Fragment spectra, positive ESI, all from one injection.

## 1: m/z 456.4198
81.069  100 "C6H9+"
456.422  55 "C31H54NO+ precursor"
93.069  48 "C7H9+"
71.085  39 "C5H11+"
135.118  34 "C10H15+"
67.052  31
229.195  29 "C17H25+"
133.103  29
41.038  24 "C3H5+"
147.114  20
97.100  18 "C7H13+"
175.147  17 "C13H19+"
151.148  15 "C11H19+"
121.100  14 "C9H13+"
98.095  11 "C6H12N+"
215.178  10 "C16H23+"
175.861  6
177.984  6
315.306  6 "C23H39+"
329.316  6
123.116  5 "C9H15+"
133.136  5
363.348  3
Annotation: Ion formula probably C31H54NO+. It comes off at 8.5 min.
Ranked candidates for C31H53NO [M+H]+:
CC(C)CCCC(C)C1CCC2C3CCC4CC(=O)C(=CCN(C)C)CC4(C)C3CCC12C 0.05
CC(C)CCCC(C)C1CCC2C3CC=C4CC(NC(=O)C(C)C)CCC4(C)C3CCC12C 0.05
something else 0.90

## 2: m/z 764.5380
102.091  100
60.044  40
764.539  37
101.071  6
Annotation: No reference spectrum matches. Formula: undetermined. Small ions: 101.071 C4H9N2O+, 60.044 C2H6NO+. It comes off at 8.7 min.

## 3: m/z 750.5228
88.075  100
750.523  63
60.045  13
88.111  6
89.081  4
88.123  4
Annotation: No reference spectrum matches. Formula: undetermined. Small ions: 88.111 C5H14N+, 88.075 C4H10NO+, 60.045 C2H6NO+. It comes off at 8.7 min.

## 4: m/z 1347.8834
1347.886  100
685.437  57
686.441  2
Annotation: Ion formula probably C84H126NaO8P2+. This ion alone may not settle the call. It comes off at 8.7 min.

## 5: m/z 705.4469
134.982  100 "CH5NaO4P+"
83.084  18 "C6H11+"
60.045  18
101.071  14
107.084  13 "C8H11+"
201.160  12
451.217  11
593.447  10
121.101  10 "C9H13+"
117.069  9 "C9H9+"
414.205  8
543.351  8
135.117  5 "C10H15+"
677.220  5
244.154  4
135.093  4
163.127  4
Annotation: Ion formula probably C38H67NaO8P+. It comes off at 8.4 min.
Ranked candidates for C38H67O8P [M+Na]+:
CCCC=CCC=CCCCCCCCC(=O)OC(COC(=O)CCCCCCC=CCCC=CCCCCC)COP(=O)(O)OC 0.14
CCC=CCC=CCC=CCC=CCCC(=O)OC(COC(=O)CCCCCCCCCCCCCCCCC)COP(=O)(O)OC 0.10
CCC=CCC=CCC=CCCCCCCCCCC(=O)OC(COC(=O)CCCCCCCC=CCCC)COP(=O)(O)OCC 0.07
CCC=CCC=CCC=CCC=CCCCCCCCCC(=O)OC(COC(=O)CCCCCCCCCCC)COP(=O)(O)OC 0.07
CCC=CCC=CCC=CCC=CCCCCC(=O)OC(COC(=O)CCCCCCCCCCCCCCC)COP(=O)(O)OC 0.05
something else 0.57

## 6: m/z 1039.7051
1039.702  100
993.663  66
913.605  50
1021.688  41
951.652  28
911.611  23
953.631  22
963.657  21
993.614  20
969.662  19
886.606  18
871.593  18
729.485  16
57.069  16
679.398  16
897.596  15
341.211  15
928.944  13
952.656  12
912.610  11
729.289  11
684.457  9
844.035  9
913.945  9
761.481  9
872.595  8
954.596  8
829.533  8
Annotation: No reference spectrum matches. Formula: undetermined. Mass differences fit H2O to 1021.688, C2H6O to 993.663. Small ions: 57.069 C4H9+. It comes off at 8.2 min.

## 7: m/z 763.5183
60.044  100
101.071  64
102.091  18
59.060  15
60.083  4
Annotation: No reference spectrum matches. Formula: undetermined. Small ions: 101.071 C4H9N2O+, 60.044 C2H6NO+, 59.060 C2H7N2+. It comes off at 8.8 min.

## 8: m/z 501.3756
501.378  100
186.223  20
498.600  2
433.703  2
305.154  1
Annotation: Ion formula probably C26H54NaO7+. This scan alone may not settle the call. It comes off at 8.9 min.

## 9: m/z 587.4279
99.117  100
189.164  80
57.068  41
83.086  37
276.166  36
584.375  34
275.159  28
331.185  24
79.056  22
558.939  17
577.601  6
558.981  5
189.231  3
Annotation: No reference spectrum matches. Formula: undetermined. Small ions: 99.117 C7H15+, 83.086 C6H11+. It comes off at 8.4 min.

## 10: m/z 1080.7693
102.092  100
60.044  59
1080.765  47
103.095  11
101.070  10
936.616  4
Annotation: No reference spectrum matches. Formula: undetermined. Small ions: 102.092 C5H12NO+, 101.070 C4H9N2O+, 60.044 C2H6NO+. It comes off at 8.3 min.

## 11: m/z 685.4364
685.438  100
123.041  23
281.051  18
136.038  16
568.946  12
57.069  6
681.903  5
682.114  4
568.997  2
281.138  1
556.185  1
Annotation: Ion formula probably C42H63NaO4P+. This ion alone may not settle the call. It comes off at 8.8 min.

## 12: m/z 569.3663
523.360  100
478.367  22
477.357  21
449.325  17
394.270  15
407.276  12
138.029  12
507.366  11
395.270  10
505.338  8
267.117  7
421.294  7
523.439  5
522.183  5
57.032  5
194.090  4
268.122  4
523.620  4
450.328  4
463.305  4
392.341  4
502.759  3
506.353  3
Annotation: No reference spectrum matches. Tentative formulas, best first: C29H54NaO9+ (85% of fragment height). Mass differences fit CH2O2 to 523.360. Small ions: 138.029 C5H4N3O2+. It comes off at 9.0 min.

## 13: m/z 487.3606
487.361  100 "C25H52NaO7+ precursor"
127.038  11 "C6H7O3+"
74.097  11
305.157  7 "C12H26NaO7+"
127.093  1
127.109  1
Annotation: Ion C25H52NaO7+, likely [M+Na]+ of C25H52O7; structure open. Likely class: Organooxygen compounds. This scan alone may not settle the call. It comes off at 8.9 min.
Ranked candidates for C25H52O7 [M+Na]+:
CCCCCCCCCCCCCOCCOCCOCCOCCOCCOCCO 0.14
CCCCCCCCCCCC(C)OCCOCCOCCOCCOCCOCCO (in silico) 0.04
something else 0.82

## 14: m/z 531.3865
531.387  100 "C27H56NaO8+ precursor"
349.182  12 "C14H30NaO8+"
57.070  9 "C4H9+"
46.037  5
125.059  5 "C7H9O2+"
177.090  4 "C11H13O2+"
81.068  3
271.215  3
528.896  2
483.257  1
203.942  1
528.793  1
125.090  1
Annotation: Ion formula probably C27H56NaO8+. Likely class: Organooxygen compounds. This ion alone may not settle the call. It comes off at 8.5 min.

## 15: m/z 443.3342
443.335  100 "C23H48NaO6+ precursor"
261.130  27 "C10H22NaO6+"
97.112  5
441.422  2
261.191  1
Annotation: Ion formula probably C23H48NaO6+. Likely class: Organooxygen compounds. It comes off at 8.7 min.
Ranked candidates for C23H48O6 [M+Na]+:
2-[2-[2-[2-(2-tridecoxyethoxy)ethoxy]ethoxy]ethoxy]ethanol, CCCCCCCCCCCCCOCCOCCOCCOCCOCCO 0.28
CC(C)CCCCCCCCCCOCCOCCOCCOCCOCCO 0.04
something else 0.68

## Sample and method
Sample origin: Thapsia garganica
Preparation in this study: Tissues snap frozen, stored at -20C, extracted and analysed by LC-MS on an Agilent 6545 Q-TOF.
Data set: Thapsia Chemical Defense
